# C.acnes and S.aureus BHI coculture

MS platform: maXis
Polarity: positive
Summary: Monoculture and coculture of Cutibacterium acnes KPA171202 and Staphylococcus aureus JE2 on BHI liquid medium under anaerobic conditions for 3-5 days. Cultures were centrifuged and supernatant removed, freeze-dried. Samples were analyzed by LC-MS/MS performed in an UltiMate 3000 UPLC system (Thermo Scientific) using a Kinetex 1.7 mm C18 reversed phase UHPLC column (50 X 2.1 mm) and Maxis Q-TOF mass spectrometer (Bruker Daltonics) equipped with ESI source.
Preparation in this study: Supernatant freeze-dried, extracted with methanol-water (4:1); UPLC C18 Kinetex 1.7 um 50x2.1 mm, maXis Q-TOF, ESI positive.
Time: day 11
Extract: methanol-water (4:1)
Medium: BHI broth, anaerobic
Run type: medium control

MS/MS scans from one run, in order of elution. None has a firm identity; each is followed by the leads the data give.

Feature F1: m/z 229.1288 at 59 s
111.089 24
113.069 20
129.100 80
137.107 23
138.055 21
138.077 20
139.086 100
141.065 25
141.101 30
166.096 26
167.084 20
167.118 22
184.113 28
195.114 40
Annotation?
Tentative composition C9H17N4O3+.

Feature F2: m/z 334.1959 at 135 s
101.070 9 C4H9N2O+
110.071 15 C5H8N3+
129.099 9
142.121 20 C8H16NO+ (loss of C6H12N2O5)
143.117 12 C7H15N2O+ (loss of C7H13NO5)
158.117 8 C8H16NO2+ (loss of C6H12N2O4)
166.092 8
187.143 100 C9H19N2O2+ (loss of C5H9NO4)
188.148 13
202.090 7
215.139 8 C10H19N2O3+ (loss of C4H9NO3)
225.123 6 C11H17N2O3+ (loss of C3H11NO3)
240.169 7 C12H22N3O2+ (loss of C2H6O4)
257.995 12
What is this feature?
C14H28N3O6+; most likely C14H27N3O6 as [M+H]+. No structure assigned. This scan alone may not settle the call. Confidence 0.82.
Candidates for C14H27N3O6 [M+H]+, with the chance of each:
- Leu-Thr-Thr, CC(C)CC(N)C(=O)NC(C(=O)NC(C(=O)O)C(C)O)C(C)O (8%)
- Ile-Thr-Thr, CCC(C)C(N)C(=O)NC(C(=O)NC(C(=O)O)C(C)O)C(C)O (3%)
- Thr-Ile-Thr, CCC(C)C(NC(=O)C(N)C(C)O)C(=O)NC(C(=O)O)C(C)O (3%)
- not listed (86%)

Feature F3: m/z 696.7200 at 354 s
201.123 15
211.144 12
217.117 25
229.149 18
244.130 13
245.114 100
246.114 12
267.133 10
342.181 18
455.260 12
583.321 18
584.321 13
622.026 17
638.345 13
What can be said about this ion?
Formula: undetermined. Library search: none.

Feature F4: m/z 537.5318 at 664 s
253.039 4
281.292 12
282.279 100 C18H36NO+
283.281 22
299.306 18
300.309 6
499.277 3
Which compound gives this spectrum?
Tentative composition C34H69N2O2+. This scan alone may not settle the call. Confidence 0.67.
Candidates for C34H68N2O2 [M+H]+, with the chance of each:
- N-[2-(hexadecanoylamino)ethyl]hexadecanamide, CCCCCCCCCCCCCCCC(=O)NCCNC(=O)CCCCCCCCCCCCCCC (44%)
- not listed (56%)
